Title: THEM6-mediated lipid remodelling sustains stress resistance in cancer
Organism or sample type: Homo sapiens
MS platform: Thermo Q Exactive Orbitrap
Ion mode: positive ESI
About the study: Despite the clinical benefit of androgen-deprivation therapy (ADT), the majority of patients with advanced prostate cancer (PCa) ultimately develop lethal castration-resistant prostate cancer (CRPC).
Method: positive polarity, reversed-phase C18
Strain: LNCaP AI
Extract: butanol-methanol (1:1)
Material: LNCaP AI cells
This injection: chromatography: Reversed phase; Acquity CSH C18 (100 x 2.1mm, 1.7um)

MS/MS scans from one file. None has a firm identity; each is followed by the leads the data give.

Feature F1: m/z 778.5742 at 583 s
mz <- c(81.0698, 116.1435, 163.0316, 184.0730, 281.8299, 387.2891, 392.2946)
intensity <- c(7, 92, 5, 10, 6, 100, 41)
ann <- c("C6H9+", "C7H18N+", NA, "C5H15NO4P+", NA, "C25H39O3+", "C27H38NO+")
Annotation: Tentative composition C45H81NO7P+. Estimated probability 0.81.

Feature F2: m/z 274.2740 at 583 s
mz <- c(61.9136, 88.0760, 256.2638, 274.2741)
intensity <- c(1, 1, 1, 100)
ann <- c(NA, "C4H10NO+", "C16H34NO+ (H2O lost)", "C16H36NO2+ (precursor)")
Annotation: Ion formula C16H36NO2+; adduct and structure open. Estimated probability 1.00.
Candidates, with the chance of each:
Palmitic acid, CCCCCCCCCCCCCCCC(=O)O as [M+NH4]+: 30%
Lauryldiethanolamine, CCCCCCCCCCCCN(CCO)CCO as [M+H]+: 15%
something else: 55%

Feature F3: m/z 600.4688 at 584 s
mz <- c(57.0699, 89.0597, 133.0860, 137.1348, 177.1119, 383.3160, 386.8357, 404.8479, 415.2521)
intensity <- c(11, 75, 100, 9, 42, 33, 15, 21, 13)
ann <- c("C4H9+", "C4H9O2+", "C6H13O3+", NA, "C8H17O4+", NA, NA, NA, NA)
Annotation: Tentatively Polidocanol, CCCCCCCCCCCCOCCOCCOCCOCCOCCOCCOCCOCCOCCO or a related isomer (C30H62O10, [M+NH4]+). Class: Organooxygen compounds. Estimated probability 0.69.
Candidates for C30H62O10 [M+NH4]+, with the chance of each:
Polidocanol, CCCCCCCCCCCCOCCOCCOCCOCCOCCOCCOCCOCCOCCO: 69%
something else: 31%

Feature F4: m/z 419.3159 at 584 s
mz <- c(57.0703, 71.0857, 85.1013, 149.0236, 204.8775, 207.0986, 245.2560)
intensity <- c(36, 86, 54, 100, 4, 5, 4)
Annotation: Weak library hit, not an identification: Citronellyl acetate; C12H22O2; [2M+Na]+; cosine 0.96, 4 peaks. Tentative formulas, best first: C26H43O4+ (77% of fragment height). If right, neutral C26H42O4, [M+H]+. Under C26H43O4+: main product ions: 149.0236 C8H5O3+, 85.1013 C6H13+, 71.0857 C5H11+, 57.0703 C4H9+.

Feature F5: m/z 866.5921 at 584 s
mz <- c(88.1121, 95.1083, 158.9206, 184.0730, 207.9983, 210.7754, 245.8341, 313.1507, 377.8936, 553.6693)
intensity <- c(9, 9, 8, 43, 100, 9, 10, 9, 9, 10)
ann <- c("C5H14N+", NA, NA, NA, "C3H8NNaO6P+", NA, NA, NA, NA, NA)
Annotation: Probably PS 40:2, C46H86NO10P, as [M+Na]+. A better scan would help confirm this. Estimated probability 0.83.

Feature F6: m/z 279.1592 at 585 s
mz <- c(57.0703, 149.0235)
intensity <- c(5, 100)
ann <- c("C4H9+", "C8H5O3+")
Annotation: C16H23O4+; most likely C16H22O4 as [M+H]+. No structure assigned. Class: Benzene and substituted derivatives. Estimated probability 0.77.
Candidates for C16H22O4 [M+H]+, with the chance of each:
Dibutyl phthalate, CCCCOC(=O)c1ccccc1C(=O)OCCCC: 47%
Octyl hydrogen phthalate, CCCCCCCCOC(=O)c1ccccc1C(=O)O: 10%
Diisobutyl phthalate, CC(C)COC(=O)c1ccccc1C(=O)OCC(C)C: 7%
Butyl isobutyl phthalate, CCCCOC(=O)c1ccccc1C(=O)OCC(C)C: 6%
something else: 30%

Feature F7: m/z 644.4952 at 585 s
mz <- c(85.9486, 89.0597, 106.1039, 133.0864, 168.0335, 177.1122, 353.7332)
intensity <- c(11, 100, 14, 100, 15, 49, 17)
ann <- c(NA, "C4H9O2+", NA, "C6H13O3+", NA, "C8H17O4+", NA)
Annotation: C32H70NO11+; most likely C32H66O11 as [M+NH4]+. No structure assigned. Class: Organooxygen compounds. Estimated probability 0.85.
Candidates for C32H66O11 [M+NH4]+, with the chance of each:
CCCCCCCCCCCCOCCOCCOCCOCCOCCOCCOCCOCCOCCOCCO: 37%
CC(C)CC(C)CC(CC(C)C)OCCOCCOCCOCCOCCOCCOCCOCCOCCOCCO: 6%
CCCCCCCCCCC(C)OCCOCCOCCOCCOCCOCCOCCOCCOCCOCCO (in silico): 4%
something else: 53%

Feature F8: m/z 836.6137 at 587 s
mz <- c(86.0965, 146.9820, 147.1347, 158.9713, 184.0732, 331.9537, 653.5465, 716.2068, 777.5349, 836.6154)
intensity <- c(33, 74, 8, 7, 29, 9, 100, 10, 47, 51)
ann <- c("C5H12N+", "C2H5NaO4P+", NA, NA, NA, NA, NA, NA, NA, "C46H88NNaO8P+ (precursor)")
Annotation: Tentative composition C46H88NNaO8P+. Class: Glycerophospholipids. Estimated probability 0.65.

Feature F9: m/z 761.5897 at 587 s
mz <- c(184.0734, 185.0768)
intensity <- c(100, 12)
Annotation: Probably PC 34:1, C42H82NO8P, as [M+H]+. The selected precursor is its M+1 isotope peak. Estimated probability 0.85.

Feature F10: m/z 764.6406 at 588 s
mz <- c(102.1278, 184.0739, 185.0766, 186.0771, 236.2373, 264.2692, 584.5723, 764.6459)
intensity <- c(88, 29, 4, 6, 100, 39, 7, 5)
ann <- c("C6H16N+", "C9H12O4+•", NA, NA, "C16H30N+", "C18H34N+", NA, "C46H86NO7+ (precursor)")
Annotation: A weak lead: HexCer 40:2;O2, C46H87NO8, [M+H-H2O]+. Estimated probability 0.67.

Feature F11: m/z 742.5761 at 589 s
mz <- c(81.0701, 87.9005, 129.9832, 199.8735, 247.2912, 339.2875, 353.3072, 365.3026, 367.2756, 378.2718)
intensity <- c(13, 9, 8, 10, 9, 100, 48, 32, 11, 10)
ann <- c("C6H9+", NA, NA, NA, NA, "C19H40NaO3+", NA, "C21H42NaO3+", NA, NA)
Annotation: Tentative composition C40H82NNaO7P+. This ion alone may not settle the call. Estimated probability 0.85.

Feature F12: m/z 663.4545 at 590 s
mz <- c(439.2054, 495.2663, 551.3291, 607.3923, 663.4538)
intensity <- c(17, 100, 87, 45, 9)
ann <- c("C26H32O4P+", "C30H40O4P+", "C34H48O4P+", "C38H56O4P+ (C4H8 lost)", "C42H64O4P+ (precursor)")
Annotation: Likely Tris(2,4-di-tert-butylphenyl)phosphate, CC(C)(C)c1ccc(OP(=O)(Oc2ccc(C(C)(C)C)cc2C(C)(C)C)Oc2ccc(C(C)(C)C)cc2C(C)(C)C)c(C(C)(C)C)c1 (C42H63O4P, [M+H]+). Class: Organic phosphoric acids and derivatives. Estimated probability 0.80.
Candidates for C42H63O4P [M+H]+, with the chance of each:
Tris(2,4-di-tert-butylphenyl)phosphate, CC(C)(C)c1ccc(OP(=O)(Oc2ccc(C(C)(C)C)cc2C(C)(C)C)Oc2ccc(C(C)(C)C)cc2C(C)(C)C)c(C(C)(C)C)c1: 80%
tris(3,5-ditert-butylphenyl) phosphate, CC(C)(C)c1cc(OP(=O)(Oc2cc(C(C)(C)C)cc(C(C)(C)C)c2)Oc2cc(C(C)(C)C)cc(C(C)(C)C)c2)cc(C(C)(C)C)c1: 4%
something else: 16%

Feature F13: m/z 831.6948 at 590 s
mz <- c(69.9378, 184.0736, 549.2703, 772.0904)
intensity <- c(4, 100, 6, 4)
ann <- c(NA, "C5H15NO4P+", NA, NA)
Annotation: C47H96N2O7P+; most likely C47H95N2O7P as [M+H]+. No structure assigned. Estimated probability 0.80.

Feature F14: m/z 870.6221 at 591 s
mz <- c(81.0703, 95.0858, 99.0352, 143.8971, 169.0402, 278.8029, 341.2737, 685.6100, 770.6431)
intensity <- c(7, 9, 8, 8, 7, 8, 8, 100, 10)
ann <- c("C6H9+", "C7H11+", NA, NA, NA, NA, NA, "C43H82NaO4+", NA)
Annotation: Tentative composition C46H90NNaO10P+. This ion alone may not settle the call. Estimated probability 0.73.

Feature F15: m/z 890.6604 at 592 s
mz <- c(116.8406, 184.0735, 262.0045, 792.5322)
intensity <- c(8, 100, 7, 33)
ann <- c(NA, "C5H15NO4P+", NA, NA)
Annotation: Tentative composition C52H93NO8P+. A better scan would help confirm this. Estimated probability 0.79.
